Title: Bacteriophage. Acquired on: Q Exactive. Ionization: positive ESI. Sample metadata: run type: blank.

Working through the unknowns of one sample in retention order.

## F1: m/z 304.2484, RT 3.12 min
304.2480 : 999 C16H34NO4+ precursor; 286.2372 : 215 C16H32NO3+;
88.0755 : 115 C4H10NO+; 115.9994 : 50;
51.9913 : 31
Assignment: Best ion formula, uncertain: C16H34NO4+.
Candidates for C16H33NO4 [M+H]+, with the chance of each: 2-decyl-2-(hydroxymethyl)piperidine-3,4,5-triol, CCCCCCCCCCC1(CO)NCC(O)C(O)C1O (24%) | CCCCCCCCCCC(O)C1NC(CO)C(O)C1O (9%) | something else (67%)

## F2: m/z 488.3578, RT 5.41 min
89.0598 : 999; 359.2073 : 770 C18H31O7+ from *c1ccc(OCCOCCOCCOCCOCCOCCO)cc1;
133.0859 : 730; 57.0704 : 581 C4H9+ from *C(C)(C)C;
121.0646 : 562 C8H9O+; 165.0911 : 478 C10H13O2+;
277.2168 : 416; 471.3319 : 375 C26H47O7+;
233.1909 : 302 C16H25O+ from *CCOc1ccc(C(C)(C)CC(C)(C)C)cc1; 147.0802 : 186 C10H11O+;
177.1125 : 167; 209.1178 : 121 C12H17O3+;
401.1658 : 83; 419.1779 : 78;
135.0807 : 65 C9H11O+; 315.1798 : 61 C16H27O6+;
142.8345 : 60; 57.0152 : 47
Assignment: [M+NH4]+ of C26H46O7, probably CC(C)(C)CC(C)(C)c1ccc(OCCOCCOCCOCCOCCOCCO)cc1.
Candidates for C26H46O7 [M+NH4]+, with the chance of each: CC(C)(C)CC(C)(C)c1ccc(OCCOCCOCCOCCOCCOCCO)cc1 (78%) | something else (22%)

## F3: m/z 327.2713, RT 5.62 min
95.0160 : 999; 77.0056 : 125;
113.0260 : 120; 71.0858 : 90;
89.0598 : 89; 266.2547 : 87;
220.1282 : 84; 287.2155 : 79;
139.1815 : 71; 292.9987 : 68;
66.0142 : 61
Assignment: Formula: undetermined. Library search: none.

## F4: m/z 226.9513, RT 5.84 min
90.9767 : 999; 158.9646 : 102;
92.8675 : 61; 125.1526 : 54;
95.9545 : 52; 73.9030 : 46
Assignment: Reads as inorganic or metal-containing ion.

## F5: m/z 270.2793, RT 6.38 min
270.2792 : 999 C17H36NO+ precursor; 158.1540 : 308 C9H20NO+;
71.0858 : 241 C5H11+; 57.0704 : 217 C4H9+;
242.2725 : 78; 95.0168 : 74
Assignment: Likely formula C17H35NO ([M+H]+, ion C17H36NO+).
Candidates for C17H35NO [M+H]+, with the chance of each: 7-methyl-N-octyloctanamide, CCCCCCCCNC(=O)CCCCCC(C)C (24%) | Capsi-amide, CC(=O)NCCCCCCCCCCCCC(C)C (7%) | N-octylnonanamide, CCCCCCCCNC(=O)CCCCCCCC (6%) | something else (63%)

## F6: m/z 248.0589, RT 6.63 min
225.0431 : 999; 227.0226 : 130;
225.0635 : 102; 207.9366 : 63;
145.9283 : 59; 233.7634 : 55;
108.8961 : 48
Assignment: Reads as siloxane background ion.

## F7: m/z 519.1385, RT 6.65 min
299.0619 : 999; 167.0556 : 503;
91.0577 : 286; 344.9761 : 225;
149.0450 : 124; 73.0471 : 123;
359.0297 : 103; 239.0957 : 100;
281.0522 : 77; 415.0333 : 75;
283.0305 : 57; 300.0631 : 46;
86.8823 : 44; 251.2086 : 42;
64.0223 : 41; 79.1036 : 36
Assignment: Reads as siloxane background ion.
